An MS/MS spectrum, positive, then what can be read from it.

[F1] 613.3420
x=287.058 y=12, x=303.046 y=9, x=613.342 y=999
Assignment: Tentatively HO-PEG13-OH, OCCOCCOCCOCCOCCOCCOCCOCCOCCOCCOCCOCCOCCO (C26H54O14, [M+Na]+). This ion alone may not settle the call. (p = 0.68). RT = 246 s

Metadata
Organism listed for the study: Homo sapiens
MS platform: maXis
Material: child mattress dust
Health: no asthma
Data set: Mattress Dust
